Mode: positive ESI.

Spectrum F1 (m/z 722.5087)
95.085:53[C7H11+] 119.084:68[C9H11+] 131.085:55[C10H11+] 133.100:48[C10H13+] 145.099:57[C11H13+] 201.163:44[C15H21+] 266.281:106[C18H36N+] 279.267:124[C19H35O+] 328.260:54[C22H34NO+] 359.257:999 360.260:242 361.267:47[C23H37O3+] 364.261:231 365.263:46 438.299:44 581.494:131 582.497:55 720.587:59
A weak lead: PE O-36:6, C41H72NO7P, [M+H]+. (p = 0.52). RT = 702 s

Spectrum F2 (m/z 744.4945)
120.966:205 131.085:84[C10H11+] 145.997:92[C2H6NNaO3P+] 164.007:446[C2H8NNaO4P+] 279.267:150[C19H35O+] 359.258:999 360.262:148 390.278:227[C27H36NO+] 461.207:168[C23H35NaO6P+] 581.495:113 603.475:305 604.477:99 607.508:135 701.453:781 702.456:359 703.455:98 709.379:154 744.493:782[C41H72NNaO7P+ precursor]
Best ion formula, uncertain: C41H72NNaO7P+. Likely class: Glycerophospholipids. (p = 0.55). RT = 785 s

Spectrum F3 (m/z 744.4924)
119.085:88[C9H11+] 120.965:270 145.101:75[C11H13+] 145.995:117 164.007:580[C2H8NNaO4P+] 279.268:118[C19H35O+] 359.255:389 390.275:86 417.235:95 461.202:193[C23H35NaO6P+] 581.490:144 603.471:260 604.475:158 607.502:91[C39H68NaO3+] 701.449:999[C39H67NaO7P+] 702.452:585 703.453:130 744.490:756[C41H72NNaO7P+ precursor]
Best ion formula, uncertain: C41H72NNaO7P+. Likely class: Glycerophospholipids. (p = 0.55). RT = 734 s

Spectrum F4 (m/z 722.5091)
159.117:90 201.164:84[C15H21+] 266.284:105[C18H36N+] 279.268:225[C19H35O+] 280.273:81 359.259:999 360.263:198 364.261:282 452.289:69[C25H43NO4P+] 481.302:68[C27H46O5P+] 567.469:72 581.490:147[C39H65O3+] 685.436:79 709.469:104 709.805:156 719.597:74 720.250:67 720.611:73
A weak lead: PE O-36:6, C41H72NO7P, [M+H]+. (p = 0.60). RT = 743 s

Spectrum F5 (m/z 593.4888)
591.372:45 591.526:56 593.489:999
Composition C38H66NaO3+; not identified further. This ion alone may not settle the call. RT = 746 s

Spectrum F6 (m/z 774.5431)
120.966:105 131.085:83[C10H11+] 133.101:87[C10H13+] 145.100:84[C11H13+] 164.007:143[C2H8NNaO4P+] 359.257:999[C23H35O3+] 360.261:268 361.272:644[C23H37O3+] 362.277:159 414.276:138 416.291:201 630.493:91 633.523:212 634.524:85 728.471:205 729.477:73[C41H71NaO7P+] 771.511:270 772.516:140
A weak lead: PE O-38:5, C43H78NO7P, [M+Na]+. This ion alone may not settle the call. (p = 0.69). RT = 788 s

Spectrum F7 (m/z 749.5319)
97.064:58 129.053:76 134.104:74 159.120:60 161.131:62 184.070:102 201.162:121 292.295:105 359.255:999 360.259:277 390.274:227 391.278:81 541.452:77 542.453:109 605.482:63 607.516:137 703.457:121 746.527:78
Small ions: 161.131 C12H17+. RT = 740 s

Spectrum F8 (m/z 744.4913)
120.965:306 145.997:106[C2H6NNaO3P+] 164.007:569[C2H8NNaO4P+] 279.266:269 292.295:75 359.257:485 360.258:77 390.276:95 417.238:82 461.205:238[C23H35NaO6P+] 581.493:128 603.474:363 604.474:198[C35H68NNaO3P+] 621.482:77 701.450:999[C39H67NaO7P+] 702.451:429 703.454:80 744.490:909[C41H72NNaO7P+ precursor]
Best ion formula, uncertain: C41H72NNaO7P+. Likely class: Glycerophospholipids. (p = 0.55). RT = 702 s

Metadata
Source given for the study: food metagenome
Acquired on: maXis
Sample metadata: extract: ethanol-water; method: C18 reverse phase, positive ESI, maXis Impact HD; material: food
Data set: GFOP - Food - Plate1-26;28
Repository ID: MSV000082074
